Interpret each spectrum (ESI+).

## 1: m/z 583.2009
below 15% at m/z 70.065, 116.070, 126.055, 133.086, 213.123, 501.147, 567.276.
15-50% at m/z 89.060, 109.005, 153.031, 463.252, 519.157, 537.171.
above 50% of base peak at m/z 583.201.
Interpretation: Tentative composition C23H36KN4O11+. This ion alone may not settle the call. Estimated probability 0.54. Retention 2.5 min.
Assigned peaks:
m/z 70.065 C4H8N+
m/z 89.060 C4H9O2+
m/z 109.005 C4H6KO+
m/z 116.070 C5H10NO2+
m/z 126.055 C6H8NO2+
m/z 153.031 C6H10KO2+
m/z 213.123 C10H17N2O3+
m/z 501.147 C19H30KN2O11+ (C4H6N2 lost)
m/z 537.171 C22H32KN3O10+•
m/z 583.201 C23H36KN4O11+ precursor

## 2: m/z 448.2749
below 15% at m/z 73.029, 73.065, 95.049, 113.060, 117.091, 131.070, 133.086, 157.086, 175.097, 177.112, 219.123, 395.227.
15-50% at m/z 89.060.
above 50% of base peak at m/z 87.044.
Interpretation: Tentative composition C18H42NO11+. Estimated probability 0.66. Retention 2.5 min.
Assigned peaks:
m/z 73.029 C3H5O2+
m/z 87.044 C4H7O2+
m/z 89.060 C4H9O2+
m/z 95.049 C6H7O+
m/z 113.060 C6H9O2+
m/z 131.070 C6H11O3+
m/z 175.097 C8H15O4+
m/z 219.123 C10H19O5+

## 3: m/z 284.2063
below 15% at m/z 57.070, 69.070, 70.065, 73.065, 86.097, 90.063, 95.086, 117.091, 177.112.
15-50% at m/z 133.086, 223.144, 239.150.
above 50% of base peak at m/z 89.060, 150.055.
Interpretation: Likely formula C12H26O6 ([M+NH4]+, ion C12H30NO6+). Likely class: Organooxygen compounds. Estimated probability 0.89. Retention 2.5 min.
Assigned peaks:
m/z 57.070 C4H9+
m/z 69.070 C5H9+
m/z 73.065 C4H9O+
m/z 89.060 C4H9O2+
m/z 95.086 C7H11+
m/z 117.091 C6H13O2+
m/z 239.150 C10H23O6+ (C2H7N lost)
Possible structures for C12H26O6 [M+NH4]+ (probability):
3,6,9,12,15-Pentaoxaheptadecan-1-ol, CCOCCOCCOCCOCCOCCO 15%
other 85%

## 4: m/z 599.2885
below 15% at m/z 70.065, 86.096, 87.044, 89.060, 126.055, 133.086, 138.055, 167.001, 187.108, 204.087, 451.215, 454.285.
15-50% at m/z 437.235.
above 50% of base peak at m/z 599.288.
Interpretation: Losses from the precursor: C6H10O5 to 437.235. Small ions: 138.055 C7H8NO2+, 126.055 C6H8NO2+, 89.060 C4H9O2+, 87.044 C4H7O2+, 86.096 C5H12N+, 70.065 C4H8N+. Possible markers: 89.060 (polyethylene glycol unit), 86.096 (leucine or isoleucine immonium), 70.065 (proline immonium). Formula: undetermined. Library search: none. Retention 2.5 min.

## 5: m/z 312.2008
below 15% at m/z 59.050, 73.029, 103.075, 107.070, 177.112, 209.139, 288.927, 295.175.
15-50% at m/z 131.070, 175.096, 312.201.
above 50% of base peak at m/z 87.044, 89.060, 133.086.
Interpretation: Likely formula C13H26O7 ([M+NH4]+, ion C13H30NO7+). Estimated probability 0.79. Retention 2.5 min.
Assigned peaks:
m/z 59.050 C3H7O+
m/z 73.029 C3H5O2+
m/z 87.044 C4H7O2+
m/z 89.060 C4H9O2+
m/z 103.075 C5H11O2+
m/z 107.070 C4H11O3+
m/z 131.070 C6H11O3+
m/z 177.112 C8H17O4+
m/z 295.175 C13H27O7+ (NH3 lost)
m/z 312.201 C13H30NO7+ precursor
Possible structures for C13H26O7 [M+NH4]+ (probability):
COCCOCCOCCOCCOCCC(=O)OC 29%
OCCOCCOCCOCCOCCOCC1CO1 4%
COCCOCCOCCOCCOCCOCC=O 4%
other 63%

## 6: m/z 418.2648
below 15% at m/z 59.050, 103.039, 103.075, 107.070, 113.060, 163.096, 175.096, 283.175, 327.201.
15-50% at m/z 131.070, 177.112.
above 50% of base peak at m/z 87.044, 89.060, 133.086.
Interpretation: Likely formula C17H36O10 ([M+NH4]+, ion C17H40NO10+). Estimated probability 0.81. Retention 2.5 min.
Assigned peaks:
m/z 59.050 C3H7O+
m/z 87.044 C4H7O2+
m/z 89.060 C4H9O2+
m/z 103.075 C5H11O2+
m/z 113.060 C6H9O2+
m/z 131.070 C6H11O3+
m/z 175.096 C8H15O4+
m/z 177.112 C8H17O4+
m/z 283.175 C12H27O7+
m/z 327.201 C14H31O8+ (C3H9NO2 lost)

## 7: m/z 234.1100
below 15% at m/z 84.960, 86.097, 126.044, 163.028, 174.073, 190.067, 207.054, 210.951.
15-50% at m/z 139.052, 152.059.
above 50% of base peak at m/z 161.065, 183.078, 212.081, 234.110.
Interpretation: Tentative composition C11H17NNaO3+. This ion alone may not settle the call. Retention 2.5 min.

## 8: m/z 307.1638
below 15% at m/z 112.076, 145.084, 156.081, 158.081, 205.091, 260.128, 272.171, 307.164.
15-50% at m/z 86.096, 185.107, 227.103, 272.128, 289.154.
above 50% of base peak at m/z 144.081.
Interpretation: Tentative composition C16H23N2O4+. This scan alone may not settle the call. Estimated probability 0.70. Retention 2.5 min.
Assigned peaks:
m/z 86.096 C5H12N+
m/z 112.076 C6H10NO+
m/z 144.081 C10H10N+
m/z 156.081 C11H10N+
m/z 158.081 C7H12NO3+
m/z 185.107 C12H13N2+
m/z 227.103 C10H15N2O4+ (C6H8 lost)
m/z 260.128 C15H18NO3+ (CH5NO lost)
m/z 272.128 C16H18NO3+ (H2O + NH3 lost)
m/z 289.154 C16H21N2O3+ (H2O lost)
m/z 307.164 C16H23N2O4+ precursor

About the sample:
Sample origin: Homo sapiens
Acquired on: Q Exactive
Study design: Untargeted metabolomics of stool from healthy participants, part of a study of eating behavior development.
Sample metadata: material: stool; extract: ethanol-water (9:1); clinical group: healthy; method: C18 RP-UHPLC, Q Exactive, positive mode
Dataset: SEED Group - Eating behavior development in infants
